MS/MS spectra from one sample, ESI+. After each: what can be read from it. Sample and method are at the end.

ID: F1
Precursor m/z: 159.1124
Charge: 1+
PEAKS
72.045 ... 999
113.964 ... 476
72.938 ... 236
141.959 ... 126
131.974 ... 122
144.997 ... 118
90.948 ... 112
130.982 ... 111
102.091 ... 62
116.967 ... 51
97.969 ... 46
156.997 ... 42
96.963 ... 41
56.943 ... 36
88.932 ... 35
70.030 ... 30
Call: Ion C7H15N2O2+, likely [M+H]+ of C7H14N2O2; structure open. RT 27.4 min. Collision energy 30.

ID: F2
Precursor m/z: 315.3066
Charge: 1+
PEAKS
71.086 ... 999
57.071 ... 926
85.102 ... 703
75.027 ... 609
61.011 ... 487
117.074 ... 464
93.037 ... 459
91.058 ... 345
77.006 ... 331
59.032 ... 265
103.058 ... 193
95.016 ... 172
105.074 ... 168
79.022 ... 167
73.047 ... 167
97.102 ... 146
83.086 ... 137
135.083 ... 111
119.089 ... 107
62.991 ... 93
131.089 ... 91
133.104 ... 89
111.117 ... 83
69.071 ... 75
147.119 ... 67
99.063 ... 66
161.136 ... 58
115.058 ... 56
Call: Small ions: 97.102 C7H13+, 85.102 C6H13+, 83.086 C6H11+, 69.071 C5H9+. Formula: undetermined. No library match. RT 27.4 min. Collision energy 30.

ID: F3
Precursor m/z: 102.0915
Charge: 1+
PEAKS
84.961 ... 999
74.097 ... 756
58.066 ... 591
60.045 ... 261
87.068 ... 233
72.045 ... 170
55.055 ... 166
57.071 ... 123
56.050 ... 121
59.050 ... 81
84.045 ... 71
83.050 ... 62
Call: Tentative composition C5H12NO+. Confidence 0.84. RT 27.4 min. Collision energy 30.
Peak formulas, by exact mass: 55.055 = C4H7+ loss of CH5NO; 56.050 = C3H6N+ loss of C2H6O; 57.071 = C4H9+ loss of CH3NO; 58.066 = C3H8N+ loss of C2H4O; 59.050 = C3H7O+ loss of C2H5N; 60.045 = C2H6NO+ loss of C3H6; 72.045 = C3H6NO+ loss of C2H6; 74.097 = C4H12N+ loss of CO

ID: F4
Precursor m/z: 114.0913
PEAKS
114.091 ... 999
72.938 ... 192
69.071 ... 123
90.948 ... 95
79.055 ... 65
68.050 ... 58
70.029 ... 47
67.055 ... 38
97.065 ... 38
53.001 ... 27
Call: Tentative composition C6H12NO+. Confidence 0.74. RT 27.4 min. Collision energy 30.
Candidates for C6H11NO [M+H]+, with the chance of each: Caprolactam, OC1=NCCCCC1 0.16; other 0.84
Peak formulas, by exact mass: 67.055 = C5H7+ loss of CH5NO; 68.050 = C4H6N+ loss of C2H6O; 69.071 = C5H9+ loss of CH3NO; 70.029 = C3H4NO+ loss of C3H8; 79.055 = C6H7+ loss of H2O + NH3; 97.065 = C6H9O+ loss of NH3; 114.091 = precursor

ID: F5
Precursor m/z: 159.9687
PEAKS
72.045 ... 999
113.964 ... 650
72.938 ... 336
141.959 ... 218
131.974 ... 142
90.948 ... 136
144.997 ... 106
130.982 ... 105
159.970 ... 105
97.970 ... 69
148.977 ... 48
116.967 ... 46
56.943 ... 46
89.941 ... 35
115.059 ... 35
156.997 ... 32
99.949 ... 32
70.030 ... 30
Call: Likely inorganic or metal-containing ion. This scan alone may not settle the call. Confidence 0.78. RT 27.3 min. Collision energy 30.

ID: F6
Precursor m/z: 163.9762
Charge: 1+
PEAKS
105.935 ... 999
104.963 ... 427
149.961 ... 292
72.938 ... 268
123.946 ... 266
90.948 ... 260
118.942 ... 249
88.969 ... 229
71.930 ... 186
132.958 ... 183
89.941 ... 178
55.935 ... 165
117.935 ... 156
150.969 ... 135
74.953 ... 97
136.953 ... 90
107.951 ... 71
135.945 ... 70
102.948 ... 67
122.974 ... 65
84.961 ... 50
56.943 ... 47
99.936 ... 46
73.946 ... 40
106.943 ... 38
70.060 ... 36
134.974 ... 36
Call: Likely inorganic or metal-containing ion. Confidence 0.80. RT 27.4 min. Collision energy 30.

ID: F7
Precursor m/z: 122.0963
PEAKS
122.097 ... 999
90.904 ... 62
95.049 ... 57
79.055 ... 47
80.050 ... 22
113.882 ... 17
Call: Ion C8H12N+, likely [M+H]+ of C8H11N; structure open. RT 27.3 min. Collision energy 30.

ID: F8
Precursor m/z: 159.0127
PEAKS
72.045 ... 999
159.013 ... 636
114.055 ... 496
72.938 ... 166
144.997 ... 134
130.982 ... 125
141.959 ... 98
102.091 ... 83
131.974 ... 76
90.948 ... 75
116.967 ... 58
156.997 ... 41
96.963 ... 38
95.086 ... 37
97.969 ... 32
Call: Likely inorganic or metal-containing ion. This scan alone may not settle the call. Confidence 0.78. RT 27.3 min. Collision energy 30.

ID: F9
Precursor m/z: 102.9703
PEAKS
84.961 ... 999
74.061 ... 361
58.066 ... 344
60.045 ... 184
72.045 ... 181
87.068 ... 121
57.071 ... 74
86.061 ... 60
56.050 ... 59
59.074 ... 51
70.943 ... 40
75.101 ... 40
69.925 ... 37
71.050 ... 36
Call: Precursor loses H2O to 84.961. Formula: undetermined. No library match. RT 27.4 min. Collision energy 30.

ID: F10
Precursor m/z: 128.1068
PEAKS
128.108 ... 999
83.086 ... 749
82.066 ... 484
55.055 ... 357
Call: Ion C7H14NO+, likely [M+H]+ of C7H13NO; structure open. Confidence 0.83. RT 27.3 min. Collision energy 30.
Candidates for C7H13NO [M+H]+, with the chance of each: N-Cyclohexylformamide, O=CNC1CCCCC1 0.37; Cyclohexanecarboxamide, NC(=O)C1CCCCC1 0.04; other 0.59
Peak formulas, by exact mass: 55.055 = C4H7+ loss of C3H7NO; 82.066 = C5H8N+ loss of C2H6O; 83.086 = C6H11+ loss of CH3NO; 128.108 = precursor

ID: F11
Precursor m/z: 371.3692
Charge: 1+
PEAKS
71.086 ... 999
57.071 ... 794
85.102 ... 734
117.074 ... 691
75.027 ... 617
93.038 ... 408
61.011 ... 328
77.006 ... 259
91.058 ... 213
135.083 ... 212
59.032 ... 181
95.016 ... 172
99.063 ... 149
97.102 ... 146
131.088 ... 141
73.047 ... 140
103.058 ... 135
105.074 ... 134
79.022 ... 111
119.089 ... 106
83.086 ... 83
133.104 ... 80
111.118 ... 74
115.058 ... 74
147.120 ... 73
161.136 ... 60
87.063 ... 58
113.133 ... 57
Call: Small ions: 113.133 C8H17+, 111.118 C8H15+, 97.102 C7H13+, 85.102 C6H13+, 83.086 C6H11+, 71.086 C5H11+. Formula: undetermined. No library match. RT 27.4 min. Collision energy 30.

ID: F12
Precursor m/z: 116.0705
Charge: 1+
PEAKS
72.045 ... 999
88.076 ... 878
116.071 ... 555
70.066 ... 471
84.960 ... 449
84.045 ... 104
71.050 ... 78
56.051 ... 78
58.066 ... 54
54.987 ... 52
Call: Ion C5H10NO2+, likely [M+H]+ of C5H9NO2; structure open. Confidence 0.76. RT 27.4 min. Collision energy 30.
Peak formulas, by exact mass: 56.051 = C3H6N+ loss of C2H4O2; 58.066 = C3H8N+ loss of C2H2O2; 70.066 = C4H8N+ loss of CH2O2; 71.050 = C4H7O+ loss of CH3NO; 72.045 = C3H6NO+ loss of C2H4O; 84.045 = C4H6NO+ loss of CH4O; 88.076 = C4H10NO+ loss of CO; 116.071 = precursor

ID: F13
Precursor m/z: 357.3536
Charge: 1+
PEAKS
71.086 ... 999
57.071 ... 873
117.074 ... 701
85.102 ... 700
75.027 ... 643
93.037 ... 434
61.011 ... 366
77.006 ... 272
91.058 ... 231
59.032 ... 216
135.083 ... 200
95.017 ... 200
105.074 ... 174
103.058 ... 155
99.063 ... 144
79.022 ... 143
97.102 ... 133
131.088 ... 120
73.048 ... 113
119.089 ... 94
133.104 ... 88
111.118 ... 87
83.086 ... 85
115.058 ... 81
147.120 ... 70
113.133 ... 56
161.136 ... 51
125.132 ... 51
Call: Small ions: 125.132 C9H17+, 113.133 C8H17+, 111.118 C8H15+, 97.102 C7H13+, 85.102 C6H13+, 83.086 C6H11+, 71.086 C5H11+. Formula: undetermined. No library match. RT 27.4 min. Collision energy 30.

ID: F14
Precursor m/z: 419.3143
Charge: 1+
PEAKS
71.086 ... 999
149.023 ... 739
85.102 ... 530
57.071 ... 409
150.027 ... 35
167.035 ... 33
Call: Ion C26H43O4+, likely [M+H]+ of C26H42O4; structure open. This spectrum alone may not be enough to confirm it. Confidence 0.71. RT 27.4 min. Collision energy 30.
Peak formulas, by exact mass: 57.071 = C4H9+; 71.086 = C5H11+; 85.102 = C6H13+; 149.023 = C8H5O3+

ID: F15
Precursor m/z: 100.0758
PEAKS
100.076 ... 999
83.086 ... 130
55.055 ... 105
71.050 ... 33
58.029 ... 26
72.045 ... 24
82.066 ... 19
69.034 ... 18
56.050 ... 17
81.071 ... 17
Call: Tentative composition C5H10NO+. Confidence 0.85. RT 27.4 min. Collision energy 30.
Peak formulas, by exact mass: 55.055 = C4H7+ loss of CH3NO; 56.050 = C3H6N+ loss of C2H4O; 58.029 = C2H4NO+ loss of C3H6; 69.034 = C4H5O+ loss of CH5N; 71.050 = C4H7O+ loss of CH3N; 72.045 = C3H6NO+ loss of C2H4; 82.066 = C5H8N+ loss of H2O; 100.076 = precursor

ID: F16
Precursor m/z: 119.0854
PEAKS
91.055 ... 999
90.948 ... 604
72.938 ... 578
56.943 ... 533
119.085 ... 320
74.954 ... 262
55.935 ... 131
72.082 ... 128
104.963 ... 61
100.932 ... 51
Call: Composition C9H11+; not identified further. Possibly formed in the source. Some main peaks are unassigned, so the spectrum may be mixed. The spectrum may be mixed. RT 27.3 min. Collision energy 30.

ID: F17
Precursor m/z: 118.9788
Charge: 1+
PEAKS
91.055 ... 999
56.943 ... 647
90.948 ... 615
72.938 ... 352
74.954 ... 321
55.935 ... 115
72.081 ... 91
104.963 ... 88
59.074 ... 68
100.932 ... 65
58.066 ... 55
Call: Likely inorganic or metal-containing ion. Confidence 0.80. RT 27.4 min. Collision energy 30.

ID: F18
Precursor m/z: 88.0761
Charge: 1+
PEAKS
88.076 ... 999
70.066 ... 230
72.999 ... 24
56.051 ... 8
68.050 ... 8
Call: Composition C4H10NO+; not identified further. Confidence 0.92. RT 27.3 min. Collision energy 30.
Candidates, with the chance of each: Diethanolamine, OCCNCCO as [M+H-H2O]+ 0.28; 1,2-dimethylaziridin-2-ol, CN1CC1(C)O as [M+H]+ 0.05; 2-(1-Aziridinyl)ethanol, OCCN1CC1 as [M+H]+ 0.04; other 0.63
Peak formulas, by exact mass: 70.066 = C4H8N+ loss of H2O; 88.076 = precursor

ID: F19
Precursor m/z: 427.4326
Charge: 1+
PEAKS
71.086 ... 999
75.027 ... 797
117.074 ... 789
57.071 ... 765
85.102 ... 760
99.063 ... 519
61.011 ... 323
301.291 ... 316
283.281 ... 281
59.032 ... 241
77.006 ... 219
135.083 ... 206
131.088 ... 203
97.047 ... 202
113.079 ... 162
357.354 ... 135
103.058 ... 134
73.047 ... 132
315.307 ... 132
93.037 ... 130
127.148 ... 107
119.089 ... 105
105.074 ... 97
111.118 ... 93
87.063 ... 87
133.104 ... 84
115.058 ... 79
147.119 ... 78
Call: Small ions: 111.118 C8H15+, 85.102 C6H13+, 71.086 C5H11+. Formula: undetermined. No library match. RT 27.3 min. Collision energy 30.

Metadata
Species: Homo sapiens
Instrument: Agilent 6545 QTOF
Material: breast cancer cells
Extract: 80% methanol
Strain: MDA-MB-231
Genotype: control (empty vector)
Run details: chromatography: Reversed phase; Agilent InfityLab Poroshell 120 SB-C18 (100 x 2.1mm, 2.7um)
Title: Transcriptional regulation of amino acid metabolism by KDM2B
